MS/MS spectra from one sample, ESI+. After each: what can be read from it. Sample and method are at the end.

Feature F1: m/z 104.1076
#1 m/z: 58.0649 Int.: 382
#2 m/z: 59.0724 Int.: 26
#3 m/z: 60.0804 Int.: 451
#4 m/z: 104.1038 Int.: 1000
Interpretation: By mass alone: 60.0804 C3H10N+, 58.0649 C3H8N+. Elutes at 0.4 min.

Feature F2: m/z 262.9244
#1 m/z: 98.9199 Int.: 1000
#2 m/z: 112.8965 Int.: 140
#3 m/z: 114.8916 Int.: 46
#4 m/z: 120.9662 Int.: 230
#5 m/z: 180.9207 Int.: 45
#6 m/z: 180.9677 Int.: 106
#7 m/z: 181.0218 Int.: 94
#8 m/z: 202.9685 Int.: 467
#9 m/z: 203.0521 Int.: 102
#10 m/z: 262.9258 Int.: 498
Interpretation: Reads as inorganic or metal-containing ion. Elutes at 0.4 min.

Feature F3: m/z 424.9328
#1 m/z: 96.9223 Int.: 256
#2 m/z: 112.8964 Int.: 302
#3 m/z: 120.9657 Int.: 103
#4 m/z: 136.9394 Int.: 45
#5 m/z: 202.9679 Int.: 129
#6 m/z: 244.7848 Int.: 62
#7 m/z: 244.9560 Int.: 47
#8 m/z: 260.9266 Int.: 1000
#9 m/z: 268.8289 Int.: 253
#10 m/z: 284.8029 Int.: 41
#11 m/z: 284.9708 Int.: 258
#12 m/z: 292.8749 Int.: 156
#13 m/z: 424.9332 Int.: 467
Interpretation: Reads as inorganic or metal-containing ion. Elutes at 0.4 min.

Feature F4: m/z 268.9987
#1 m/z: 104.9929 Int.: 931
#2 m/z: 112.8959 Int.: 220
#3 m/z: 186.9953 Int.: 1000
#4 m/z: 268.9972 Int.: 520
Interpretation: Reads as salt cluster ion (C6H9O6Na4+). Elutes at 0.4 min.

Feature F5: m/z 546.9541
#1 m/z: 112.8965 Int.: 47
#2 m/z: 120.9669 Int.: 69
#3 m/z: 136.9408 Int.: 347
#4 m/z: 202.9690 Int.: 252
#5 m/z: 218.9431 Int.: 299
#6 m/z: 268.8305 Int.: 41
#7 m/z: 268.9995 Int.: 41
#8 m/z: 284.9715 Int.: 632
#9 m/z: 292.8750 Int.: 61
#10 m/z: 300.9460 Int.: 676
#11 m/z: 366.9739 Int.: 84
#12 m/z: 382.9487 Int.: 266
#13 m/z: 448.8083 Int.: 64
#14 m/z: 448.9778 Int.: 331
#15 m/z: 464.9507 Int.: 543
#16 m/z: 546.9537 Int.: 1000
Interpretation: Reads as inorganic or metal-containing ion. Elutes at 0.4 min.

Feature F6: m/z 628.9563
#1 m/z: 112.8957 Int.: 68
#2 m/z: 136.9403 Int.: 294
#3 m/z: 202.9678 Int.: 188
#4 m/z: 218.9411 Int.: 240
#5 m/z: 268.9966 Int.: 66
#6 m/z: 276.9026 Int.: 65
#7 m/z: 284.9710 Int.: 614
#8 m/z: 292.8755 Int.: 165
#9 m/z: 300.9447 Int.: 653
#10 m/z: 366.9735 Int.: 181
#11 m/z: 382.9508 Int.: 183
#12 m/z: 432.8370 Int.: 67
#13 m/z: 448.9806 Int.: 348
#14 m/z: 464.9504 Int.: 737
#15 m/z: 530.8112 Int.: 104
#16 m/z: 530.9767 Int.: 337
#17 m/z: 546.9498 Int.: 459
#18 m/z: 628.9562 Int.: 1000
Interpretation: Reads as inorganic or metal-containing ion. Elutes at 0.4 min.

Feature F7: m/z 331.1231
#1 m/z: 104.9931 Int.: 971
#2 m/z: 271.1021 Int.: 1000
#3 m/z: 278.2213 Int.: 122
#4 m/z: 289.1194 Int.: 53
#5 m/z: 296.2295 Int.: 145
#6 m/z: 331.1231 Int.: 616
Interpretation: Ranked ion formulas (unconfirmed): C12H19N4O7+, score 0.09. Elutes at 0.5 min.

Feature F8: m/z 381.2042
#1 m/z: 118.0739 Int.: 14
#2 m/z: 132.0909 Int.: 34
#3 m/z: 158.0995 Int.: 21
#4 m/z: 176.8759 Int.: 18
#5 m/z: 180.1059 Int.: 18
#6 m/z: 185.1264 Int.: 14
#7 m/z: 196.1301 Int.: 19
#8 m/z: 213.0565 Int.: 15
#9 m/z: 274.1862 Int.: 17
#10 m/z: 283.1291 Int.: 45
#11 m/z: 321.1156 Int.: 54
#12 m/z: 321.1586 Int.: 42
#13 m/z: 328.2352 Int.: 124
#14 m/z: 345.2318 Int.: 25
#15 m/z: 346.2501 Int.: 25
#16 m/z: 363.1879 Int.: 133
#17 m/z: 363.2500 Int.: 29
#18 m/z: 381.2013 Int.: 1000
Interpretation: Losses from the precursor: HCl to 345.2318. Elutes at 0.5 min.

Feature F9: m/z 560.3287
#1 m/z: 104.1081 Int.: 45 C5H14NO+
#2 m/z: 184.0734 Int.: 254 C5H15NO4P+
#3 m/z: 524.3162 Int.: 65 C28H47NO6P+ loss of 2 H2O
#4 m/z: 542.3212 Int.: 1000 C28H49NO7P+ loss of H2O
#5 m/z: 560.3320 Int.: 408 precursor
Interpretation: A weak lead: LPC 20:4;O, C28H50NO8P, [M+H]+. This scan alone may not settle the call. Elutes at 0.6 min.

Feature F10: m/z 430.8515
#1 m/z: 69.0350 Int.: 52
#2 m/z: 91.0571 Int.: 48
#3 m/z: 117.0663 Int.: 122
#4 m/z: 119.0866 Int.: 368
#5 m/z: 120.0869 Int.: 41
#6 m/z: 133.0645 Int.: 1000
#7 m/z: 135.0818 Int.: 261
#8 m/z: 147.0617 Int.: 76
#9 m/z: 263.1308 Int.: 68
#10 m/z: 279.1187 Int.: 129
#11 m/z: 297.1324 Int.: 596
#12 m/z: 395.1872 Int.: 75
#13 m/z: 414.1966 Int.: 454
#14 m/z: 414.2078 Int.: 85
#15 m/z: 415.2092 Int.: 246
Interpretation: By mass alone: 135.0818 C9H11O+, 119.0866 C9H11+. Elutes at 0.7 min.

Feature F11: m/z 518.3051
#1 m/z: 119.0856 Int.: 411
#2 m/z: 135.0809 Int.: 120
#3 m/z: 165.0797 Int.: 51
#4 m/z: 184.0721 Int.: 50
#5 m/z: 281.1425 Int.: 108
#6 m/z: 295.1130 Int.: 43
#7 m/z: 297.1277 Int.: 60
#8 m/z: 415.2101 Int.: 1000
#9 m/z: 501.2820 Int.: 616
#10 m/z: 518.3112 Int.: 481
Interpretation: Ranked ion formulas (unconfirmed): C24H44N3O9+, score 0.74; C25H48N3O4S2+, score 0.17. Assuming C24H44N3O9+: assigned ions: 501.2820 C24H41N2O9+, 415.2101 C19H31N2O8+, 297.1277 C10H21N2O8+, 295.1130 C10H19N2O8+, 184.0721 C7H10N3O3+, 135.0809 C9H11O+, 119.0856 C9H11+. Losses from the precursor: NH3 to 501.2820. Elutes at 0.9 min.

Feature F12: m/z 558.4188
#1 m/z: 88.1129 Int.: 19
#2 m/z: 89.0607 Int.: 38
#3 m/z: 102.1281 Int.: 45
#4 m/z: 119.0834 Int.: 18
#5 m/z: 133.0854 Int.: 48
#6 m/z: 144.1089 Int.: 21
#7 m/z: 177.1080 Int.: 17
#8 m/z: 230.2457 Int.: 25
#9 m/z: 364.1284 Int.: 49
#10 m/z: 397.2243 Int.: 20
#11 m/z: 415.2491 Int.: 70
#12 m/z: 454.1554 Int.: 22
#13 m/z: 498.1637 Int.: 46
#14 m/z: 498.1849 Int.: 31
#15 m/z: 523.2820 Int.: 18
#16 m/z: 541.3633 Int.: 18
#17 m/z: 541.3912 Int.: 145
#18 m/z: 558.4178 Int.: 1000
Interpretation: By mass alone: 102.1281 C6H16N+, 89.0607 C4H9O2+, 88.1129 C5H14N+. Commonly read as 89.0607 (polyethylene glycol unit), though other structures fit. Elutes at 0.9 min.

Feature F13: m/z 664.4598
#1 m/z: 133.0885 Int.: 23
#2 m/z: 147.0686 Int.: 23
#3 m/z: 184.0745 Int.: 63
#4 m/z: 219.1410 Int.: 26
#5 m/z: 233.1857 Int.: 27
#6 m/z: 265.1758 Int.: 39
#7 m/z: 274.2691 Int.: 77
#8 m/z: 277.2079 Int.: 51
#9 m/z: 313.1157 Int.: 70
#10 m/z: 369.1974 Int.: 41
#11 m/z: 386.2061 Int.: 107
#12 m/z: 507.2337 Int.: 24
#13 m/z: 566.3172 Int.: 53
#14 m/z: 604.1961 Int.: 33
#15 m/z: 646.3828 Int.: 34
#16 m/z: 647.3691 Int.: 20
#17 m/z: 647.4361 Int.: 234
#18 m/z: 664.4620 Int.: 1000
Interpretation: Losses from the precursor: NH3 to 647.4361. Elutes at 1.1 min.

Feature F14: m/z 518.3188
#1 m/z: 146.9813 Int.: 106 C2H5NaO4P+
#2 m/z: 313.2726 Int.: 164 C19H37O3+
#3 m/z: 459.2464 Int.: 411 C21H41NaO7P+ loss of C3H9N
#4 m/z: 518.3193 Int.: 1000 precursor
Interpretation: A weak lead: LPC 16:0, C24H50NO7P, [M+Na]+. Elutes at 1.5 min.

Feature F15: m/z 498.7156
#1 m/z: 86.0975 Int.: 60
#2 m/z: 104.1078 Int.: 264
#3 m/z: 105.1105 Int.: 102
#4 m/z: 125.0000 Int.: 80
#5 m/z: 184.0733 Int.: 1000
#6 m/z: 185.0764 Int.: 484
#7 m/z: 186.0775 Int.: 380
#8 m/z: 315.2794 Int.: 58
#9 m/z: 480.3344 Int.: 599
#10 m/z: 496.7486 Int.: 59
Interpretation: By mass alone: 104.1078 C5H14NO+, 86.0975 C5H12N+. Commonly read as 104.1078 (choline), though other structures fit. Elutes at 1.6 min.

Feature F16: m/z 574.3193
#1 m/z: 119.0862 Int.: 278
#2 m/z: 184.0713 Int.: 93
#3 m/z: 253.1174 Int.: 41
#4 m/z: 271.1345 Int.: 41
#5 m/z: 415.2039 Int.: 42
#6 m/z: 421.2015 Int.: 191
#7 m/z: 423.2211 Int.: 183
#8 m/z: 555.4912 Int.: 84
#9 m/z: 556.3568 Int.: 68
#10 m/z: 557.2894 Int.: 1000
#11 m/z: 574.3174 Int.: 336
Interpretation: Ranked ion formulas (unconfirmed): C32H45N3NaO5+, score 0.09. By mass alone: 119.0862 C9H11+. Elutes at 1.8 min.

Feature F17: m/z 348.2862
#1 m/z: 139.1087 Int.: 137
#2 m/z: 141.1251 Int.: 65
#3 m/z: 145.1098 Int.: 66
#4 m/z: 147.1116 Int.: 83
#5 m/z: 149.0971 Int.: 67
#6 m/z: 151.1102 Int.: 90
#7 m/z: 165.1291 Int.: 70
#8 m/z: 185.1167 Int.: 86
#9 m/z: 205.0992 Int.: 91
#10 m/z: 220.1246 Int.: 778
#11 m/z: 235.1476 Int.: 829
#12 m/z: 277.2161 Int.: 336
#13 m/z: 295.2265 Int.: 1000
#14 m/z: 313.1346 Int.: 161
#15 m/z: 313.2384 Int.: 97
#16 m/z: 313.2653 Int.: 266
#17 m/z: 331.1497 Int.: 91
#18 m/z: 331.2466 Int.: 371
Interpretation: Best ion formula, uncertain: C22H38NO2+. This scan alone may not settle the call. Elutes at 2.0 min.

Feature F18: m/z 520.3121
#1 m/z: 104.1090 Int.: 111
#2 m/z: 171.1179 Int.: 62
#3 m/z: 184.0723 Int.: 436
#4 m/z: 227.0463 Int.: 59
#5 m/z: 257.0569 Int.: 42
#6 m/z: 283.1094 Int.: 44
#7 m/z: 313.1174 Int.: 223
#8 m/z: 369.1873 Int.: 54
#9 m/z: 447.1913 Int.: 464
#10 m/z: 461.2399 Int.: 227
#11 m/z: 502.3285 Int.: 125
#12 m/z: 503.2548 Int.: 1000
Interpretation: Losses from the precursor: C3H9N to 461.2399. By mass alone: 171.1179 C13H15+. Elutes at 2.0 min.

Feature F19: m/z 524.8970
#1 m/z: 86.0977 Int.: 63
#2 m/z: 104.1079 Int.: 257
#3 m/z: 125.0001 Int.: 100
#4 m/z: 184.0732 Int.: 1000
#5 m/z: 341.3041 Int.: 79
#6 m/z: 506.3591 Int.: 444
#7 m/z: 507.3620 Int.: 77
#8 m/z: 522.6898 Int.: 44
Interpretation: By mass alone: 104.1079 C5H14NO+, 86.0977 C5H12N+. Commonly read as 104.1079 (choline), though other structures fit. Elutes at 2.4 min.

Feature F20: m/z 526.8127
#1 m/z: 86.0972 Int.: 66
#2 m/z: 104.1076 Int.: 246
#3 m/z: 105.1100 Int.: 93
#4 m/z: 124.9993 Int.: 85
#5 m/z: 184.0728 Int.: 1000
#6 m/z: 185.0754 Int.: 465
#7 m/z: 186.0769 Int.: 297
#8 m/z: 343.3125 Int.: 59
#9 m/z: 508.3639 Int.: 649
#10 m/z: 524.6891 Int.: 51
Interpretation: By mass alone: 104.1076 C5H14NO+, 86.0972 C5H12N+. Commonly read as 104.1076 (choline), though other structures fit. Elutes at 2.4 min.

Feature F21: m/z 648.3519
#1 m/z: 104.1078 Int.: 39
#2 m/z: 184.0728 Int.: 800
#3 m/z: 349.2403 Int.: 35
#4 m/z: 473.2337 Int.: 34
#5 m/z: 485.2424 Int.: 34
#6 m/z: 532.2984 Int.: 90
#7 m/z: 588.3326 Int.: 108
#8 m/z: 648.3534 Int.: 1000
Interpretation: Ranked ion formulas (unconfirmed): C38H50NO8+, score 0.13. Losses from the precursor: C2H4O2 to 588.3326. Elutes at 2.6 min.

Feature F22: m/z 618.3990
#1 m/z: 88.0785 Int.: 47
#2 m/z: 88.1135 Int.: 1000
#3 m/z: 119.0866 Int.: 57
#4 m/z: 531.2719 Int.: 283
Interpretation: Best ion formula, uncertain: C33H57NNaO8+. This ion alone may not settle the call. Elutes at 2.8 min.

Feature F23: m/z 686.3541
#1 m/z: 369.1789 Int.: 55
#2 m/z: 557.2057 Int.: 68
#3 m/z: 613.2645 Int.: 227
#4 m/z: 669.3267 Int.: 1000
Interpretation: Ranked ion formulas (unconfirmed): C41H49N3NaO5+, score 0.15; C37H52NO11+, score 0.09. Elutes at 3.1 min.

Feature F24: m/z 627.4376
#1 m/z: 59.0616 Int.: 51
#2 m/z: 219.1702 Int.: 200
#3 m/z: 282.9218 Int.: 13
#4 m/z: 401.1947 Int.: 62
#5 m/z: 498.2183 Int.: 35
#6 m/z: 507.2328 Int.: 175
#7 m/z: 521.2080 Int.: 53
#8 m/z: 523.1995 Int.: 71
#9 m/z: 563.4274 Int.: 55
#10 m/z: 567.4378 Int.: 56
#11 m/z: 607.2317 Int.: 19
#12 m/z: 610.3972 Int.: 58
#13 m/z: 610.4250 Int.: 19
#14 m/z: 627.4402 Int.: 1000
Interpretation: Losses from the precursor: CH2O2 + H2O to 563.4274. By mass alone: 59.0616 C2H7N2+. Elutes at 3.3 min.

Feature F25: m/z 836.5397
#1 m/z: 184.0730 Int.: 74
#2 m/z: 200.2371 Int.: 13 C13H30N+
#3 m/z: 503.3681 Int.: 10
#4 m/z: 553.2313 Int.: 7
#5 m/z: 653.4669 Int.: 54
#6 m/z: 678.4761 Int.: 62
#7 m/z: 777.4697 Int.: 119 C41H71NaO10P+ loss of C3H9N
#8 m/z: 800.5623 Int.: 48
#9 m/z: 801.5372 Int.: 17
#10 m/z: 818.5486 Int.: 37
#11 m/z: 818.5815 Int.: 64
#12 m/z: 833.8717 Int.: 33
#13 m/z: 836.5452 Int.: 1000 precursor
Interpretation: A weak lead: PC 36:4;O2, C44H80NO10P, [M+Na]+. This ion alone may not settle the call. Elutes at 3.5 min.

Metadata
Source: Rattus norvegicus
Study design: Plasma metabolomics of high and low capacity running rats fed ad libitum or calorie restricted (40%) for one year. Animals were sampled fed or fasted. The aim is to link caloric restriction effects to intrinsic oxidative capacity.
Time: 52 weeks of diet
Genotype: high capacity runner
Material: plasma
Treatment: ad libitum feeding
Feeding state: Fed
Method: reversed phase LC-QTOF
Data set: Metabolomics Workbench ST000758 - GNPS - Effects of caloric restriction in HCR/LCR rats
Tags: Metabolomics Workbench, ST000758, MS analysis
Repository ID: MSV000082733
